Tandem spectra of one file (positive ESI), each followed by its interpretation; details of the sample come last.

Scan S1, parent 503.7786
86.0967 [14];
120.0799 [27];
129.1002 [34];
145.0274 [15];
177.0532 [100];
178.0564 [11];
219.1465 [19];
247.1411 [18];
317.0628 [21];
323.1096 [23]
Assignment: Low-mass fragments fit 86.0967 C5H12N+. No formula scored well. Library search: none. RT 3.1 min.

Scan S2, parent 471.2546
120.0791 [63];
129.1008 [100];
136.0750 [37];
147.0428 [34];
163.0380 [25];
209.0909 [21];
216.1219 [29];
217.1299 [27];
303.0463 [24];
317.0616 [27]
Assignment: No formula scored well. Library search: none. RT 3.1 min.

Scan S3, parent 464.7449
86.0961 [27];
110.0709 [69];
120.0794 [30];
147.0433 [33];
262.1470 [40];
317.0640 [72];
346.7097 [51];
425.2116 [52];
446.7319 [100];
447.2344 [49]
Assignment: Losses from the precursor: H2O to 446.7319. Low-mass fragments fit 86.0961 C5H12N+. No formula scored well. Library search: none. RT 3.1 min.

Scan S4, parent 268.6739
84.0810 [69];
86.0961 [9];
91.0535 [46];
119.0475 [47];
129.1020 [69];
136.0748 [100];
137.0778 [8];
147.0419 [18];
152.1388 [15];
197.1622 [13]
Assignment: No formula scored well. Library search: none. RT 3.1 min.

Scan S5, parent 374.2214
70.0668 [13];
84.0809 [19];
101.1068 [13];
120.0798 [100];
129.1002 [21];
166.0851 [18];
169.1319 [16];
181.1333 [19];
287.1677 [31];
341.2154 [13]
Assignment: Low-mass fragments fit 101.1068 C5H13N2+, 84.0809 C5H10N+. No formula scored well. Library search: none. RT 3.2 min.

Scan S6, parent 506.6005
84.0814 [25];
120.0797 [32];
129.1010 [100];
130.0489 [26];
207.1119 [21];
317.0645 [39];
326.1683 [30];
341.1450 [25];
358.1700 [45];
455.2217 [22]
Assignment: Low-mass fragments fit 84.0814 C5H10N+. No formula scored well. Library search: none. RT 3.2 min.

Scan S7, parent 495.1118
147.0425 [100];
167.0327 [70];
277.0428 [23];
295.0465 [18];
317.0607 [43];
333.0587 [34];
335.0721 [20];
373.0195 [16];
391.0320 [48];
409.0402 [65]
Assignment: Probably not a sample metabolite as such: calcium adduct ion, CaC13H30N3O12Cl+. Estimated probability 0.51. RT 3.2 min.

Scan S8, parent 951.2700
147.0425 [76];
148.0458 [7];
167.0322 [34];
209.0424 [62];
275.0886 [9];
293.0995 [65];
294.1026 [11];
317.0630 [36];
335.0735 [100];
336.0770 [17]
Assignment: C43H51O24+; most likely C43H50O24 as [M+H]+. No structure assigned. Estimated probability 0.81. RT 3.2 min.
Assigned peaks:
  m/z 335.0735 C16H15O8+
  m/z 317.0630 C16H13O7+
  m/z 293.0995 C15H17O6+
  m/z 275.0886 C15H15O5+
  m/z 209.0424 C10H9O5+
  m/z 167.0322 C8H7O4+
  m/z 147.0425 C9H7O2+

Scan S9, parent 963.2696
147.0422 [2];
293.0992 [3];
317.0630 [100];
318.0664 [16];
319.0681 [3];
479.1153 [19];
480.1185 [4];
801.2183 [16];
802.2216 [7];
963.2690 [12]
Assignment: Tentatively COc1cc(C=CC(=O)OC2C(C)OC(OCC3OC(Oc4cc5c(OC6OC(CO)C(O)C(O)C6O)cc(O)cc5[o+]c4-c4cc(O)c(O)c(OC)c4)C(O)C(O)C3O)C(O)C2O)ccc1O or a related isomer (C44H51O24, [M]+). Estimated probability 0.53. RT 3.2 min.
Structure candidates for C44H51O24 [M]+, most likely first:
  0.33 COc1cc(C=CC(=O)OC2C(C)OC(OCC3OC(Oc4cc5c(OC6OC(CO)C(O)C(O)C6O)cc(O)cc5[o+]c4-c4cc(O)c(O)c(OC)c4)C(O)C(O)C3O)C(O)C2O)ccc1O
  0.04 COc1ccc(C=CC(=O)OC2C(C)OC(OCC3OC(Oc4cc5c(OC6OC(CO)C(O)C(O)C6O)cc(O)cc5[o+]c4-c4cc(O)c(O)c(OC)c4)C(O)C(O)C3O)C(O)C2O)cc1O
  0.04 COc1cc(C=CC(=O)OC2C(O)C(C)OC(OC3C(CO)OC(Oc4cc5c(OC6OC(CO)C(O)C(O)C6O)cc(O)cc5[o+]c4-c4cc(O)c(O)c(OC)c4)C(O)C3O)C2O)ccc1O
  0.59 none of these
Assigned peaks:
  m/z 963.2690 precursor
  m/z 801.2183 C38H41O19+ (loss of C6H10O5)
  m/z 479.1153 C22H23O12+
  m/z 317.0630 C16H13O7+

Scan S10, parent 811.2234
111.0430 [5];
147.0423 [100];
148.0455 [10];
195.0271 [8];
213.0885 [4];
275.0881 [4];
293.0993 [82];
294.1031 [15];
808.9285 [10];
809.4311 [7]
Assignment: Tentative composition C36H43O21+. Estimated probability 0.66. RT 3.3 min.
Assigned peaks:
  m/z 293.0993 C15H17O6+
  m/z 213.0885 C14H13O2+
  m/z 195.0271 C9H7O5+
  m/z 147.0423 C9H7O2+
  m/z 111.0430 C6H7O2+

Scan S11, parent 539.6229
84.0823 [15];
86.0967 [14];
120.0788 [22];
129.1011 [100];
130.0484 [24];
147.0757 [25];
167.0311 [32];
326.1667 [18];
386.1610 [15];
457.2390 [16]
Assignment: Low-mass fragments fit 86.0967 C5H12N+. No formula scored well. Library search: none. RT 3.3 min.

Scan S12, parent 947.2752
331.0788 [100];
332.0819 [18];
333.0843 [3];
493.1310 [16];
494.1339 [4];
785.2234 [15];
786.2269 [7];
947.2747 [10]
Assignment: Tentatively Malvidin-3-(p-coumaroyl)-rutinoside-5-glucoside, COc1cc(-c2[o+]c3cc(O)cc(OC4OC(CO)C(O)C(O)C4O)c3cc2OC2OC(COC3OC(C)C(OC(=O)C=Cc4ccc(O)cc4)C(O)C3O)C(O)C(O)C2O)cc(OC)c1O or a related isomer (C44H51O23, [M]+). Estimated probability 0.52. RT 3.3 min.
Structure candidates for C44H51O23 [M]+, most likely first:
  0.52 Malvidin-3-(p-coumaroyl)-rutinoside-5-glucoside, COc1cc(-c2[o+]c3cc(O)cc(OC4OC(CO)C(O)C(O)C4O)c3cc2OC2OC(COC3OC(C)C(OC(=O)C=Cc4ccc(O)cc4)C(O)C3O)C(O)C(O)C2O)cc(OC)c1O
  0.04 COc1cc(-c2[o+]c3cc(O)cc(OC4OC(CO)C(O)C(O)C4O)c3cc2OC2OC(COC3OC(C)C(O)C(O)C3O)C(O)C(OC(=O)C=Cc3ccc(O)cc3)C2O)cc(OC)c1O
  0.44 none of these
Assigned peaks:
  m/z 947.2747 precursor
  m/z 785.2234 C38H41O18+ (loss of C6H10O5)
  m/z 493.1310 C23H25O12+
  m/z 331.0788 C17H15O7+

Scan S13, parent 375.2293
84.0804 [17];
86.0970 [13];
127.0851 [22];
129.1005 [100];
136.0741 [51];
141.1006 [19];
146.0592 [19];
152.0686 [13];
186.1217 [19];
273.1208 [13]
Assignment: Low-mass fragments fit 86.0970 C5H12N+, 84.0804 C5H10N+. No formula scored well. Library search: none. RT 3.3 min.

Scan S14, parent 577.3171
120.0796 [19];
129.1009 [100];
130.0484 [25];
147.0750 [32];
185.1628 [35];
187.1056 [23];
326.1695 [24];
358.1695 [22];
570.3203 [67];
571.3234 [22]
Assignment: Low-mass fragments fit 147.0750 C5H11N2O3+. No formula scored well. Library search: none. RT 3.4 min.

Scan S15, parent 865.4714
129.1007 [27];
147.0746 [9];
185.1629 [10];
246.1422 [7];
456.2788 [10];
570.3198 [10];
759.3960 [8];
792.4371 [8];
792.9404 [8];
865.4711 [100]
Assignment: Low-mass fragments fit 147.0746 C5H11N2O3+. No formula scored well. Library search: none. RT 3.4 min.

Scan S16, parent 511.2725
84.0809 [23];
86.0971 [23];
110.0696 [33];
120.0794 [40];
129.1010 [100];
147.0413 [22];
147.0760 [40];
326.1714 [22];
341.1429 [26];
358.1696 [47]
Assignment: Low-mass fragments fit 86.0971 C5H12N+, 84.0809 C5H10N+. No formula scored well. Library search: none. RT 3.4 min.

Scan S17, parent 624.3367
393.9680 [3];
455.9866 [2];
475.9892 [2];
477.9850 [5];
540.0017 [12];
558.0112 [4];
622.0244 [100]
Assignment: Tentative composition C32H50NO11+. This spectrum alone may not be enough to confirm it. Some main peaks are unassigned, so the spectrum may be mixed. RT 3.4 min.

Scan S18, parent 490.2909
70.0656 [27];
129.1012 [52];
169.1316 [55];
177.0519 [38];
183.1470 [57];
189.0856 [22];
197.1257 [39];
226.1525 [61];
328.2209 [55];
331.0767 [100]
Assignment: Low-mass fragments fit 70.0656 C4H8N+. No formula scored well. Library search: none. RT 3.4 min.

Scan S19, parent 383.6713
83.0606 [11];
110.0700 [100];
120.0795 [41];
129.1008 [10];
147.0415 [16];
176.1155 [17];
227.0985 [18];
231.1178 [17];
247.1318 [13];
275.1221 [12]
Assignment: Low-mass fragments fit 83.0606 C4H7N2+. No formula scored well. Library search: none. RT 3.4 min.

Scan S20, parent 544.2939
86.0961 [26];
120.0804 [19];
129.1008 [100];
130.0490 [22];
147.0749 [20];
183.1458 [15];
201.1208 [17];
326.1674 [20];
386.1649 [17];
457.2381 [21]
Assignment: Low-mass fragments fit 147.0749 C5H11N2O3+, 120.0804 C8H10N+, 86.0961 C5H12N+. No formula scored well. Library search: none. RT 3.4 min.

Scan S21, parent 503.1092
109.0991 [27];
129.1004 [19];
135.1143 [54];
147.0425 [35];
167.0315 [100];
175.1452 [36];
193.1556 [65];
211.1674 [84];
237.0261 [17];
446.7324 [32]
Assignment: No formula scored well. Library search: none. RT 3.4 min.

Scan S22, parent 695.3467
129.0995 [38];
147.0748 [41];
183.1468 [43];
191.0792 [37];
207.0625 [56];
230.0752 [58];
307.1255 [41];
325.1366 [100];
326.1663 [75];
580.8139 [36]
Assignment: Low-mass fragments fit 147.0748 C5H11N2O3+. No formula scored well. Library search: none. RT 3.5 min.

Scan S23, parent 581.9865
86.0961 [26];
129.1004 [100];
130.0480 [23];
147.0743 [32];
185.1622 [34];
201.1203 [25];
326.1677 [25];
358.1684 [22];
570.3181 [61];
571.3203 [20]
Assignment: Low-mass fragments fit 86.0961 C5H12N+. No formula scored well. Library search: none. RT 3.5 min.

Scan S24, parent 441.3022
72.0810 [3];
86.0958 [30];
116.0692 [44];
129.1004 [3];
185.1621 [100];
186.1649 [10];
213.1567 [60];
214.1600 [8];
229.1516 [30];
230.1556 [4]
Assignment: The ion is C22H41N4O5+. This scan alone may not settle the call. Some main peaks are unassigned, so the spectrum may be mixed. RT 3.5 min.

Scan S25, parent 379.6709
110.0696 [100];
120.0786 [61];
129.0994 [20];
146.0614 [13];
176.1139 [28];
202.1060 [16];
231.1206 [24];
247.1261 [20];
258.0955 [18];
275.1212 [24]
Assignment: No formula scored well. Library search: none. RT 3.5 min.

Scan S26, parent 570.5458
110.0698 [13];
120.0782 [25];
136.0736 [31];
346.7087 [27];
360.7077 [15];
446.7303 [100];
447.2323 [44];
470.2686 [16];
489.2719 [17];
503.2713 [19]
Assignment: No formula scored well. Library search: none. RT 3.6 min.

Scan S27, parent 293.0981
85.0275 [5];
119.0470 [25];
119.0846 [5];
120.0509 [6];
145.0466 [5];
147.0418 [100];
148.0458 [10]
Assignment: Tentative composition C15H17O6+. This scan alone may not settle the call. Some main peaks are unassigned, so the spectrum may be mixed. RT 3.6 min.

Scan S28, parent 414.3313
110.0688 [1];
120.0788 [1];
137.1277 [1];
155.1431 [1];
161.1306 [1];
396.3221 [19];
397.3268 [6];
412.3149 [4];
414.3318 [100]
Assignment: Tentative composition C27H44NO2+. This scan alone may not settle the call. Estimated probability 0.62. RT 3.6 min.
Structure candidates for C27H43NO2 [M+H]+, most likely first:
  0.13 CC1CCC2N(C1)CC1C3CC4C(CC=C5CC(O)CCC54C)C3CCC1C2(C)O
  0.05 CC1CCC2C(C)C3CC(O)C4=C5CCC6CC(O)CCC6(C)C5CC4C3CN2C1
  0.03 CC1CCC2C(C)C3CCC4=C5CCC6CC(O)CC(O)C6(C)C5CC4C3CN2C1
  0.79 none of these
Assigned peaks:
  m/z 414.3318 precursor
  m/z 396.3221 C27H42NO+ (loss of H2O)
  m/z 161.1306 C12H17+
  m/z 155.1431 C10H19O+

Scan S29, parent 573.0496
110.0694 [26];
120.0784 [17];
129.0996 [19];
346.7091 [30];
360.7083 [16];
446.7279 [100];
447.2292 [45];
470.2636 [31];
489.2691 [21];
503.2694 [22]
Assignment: No formula scored well. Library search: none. RT 3.6 min.

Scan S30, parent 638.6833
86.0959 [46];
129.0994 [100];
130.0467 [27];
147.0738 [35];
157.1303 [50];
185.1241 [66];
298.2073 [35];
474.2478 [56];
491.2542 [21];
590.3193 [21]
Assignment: Low-mass fragments fit 86.0959 C5H12N+. No formula scored well. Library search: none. RT 3.7 min.

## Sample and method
Species: Solanum tuberosum
MS platform: maXis
Study design: Metabolite profiling of potato samples, probably covering several varieties or preparations with three replicates each. The runs include blanks and standard mixes.
Preparation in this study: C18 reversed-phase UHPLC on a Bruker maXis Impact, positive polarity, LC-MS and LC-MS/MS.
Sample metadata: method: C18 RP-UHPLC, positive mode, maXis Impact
Title: Food potato 2018
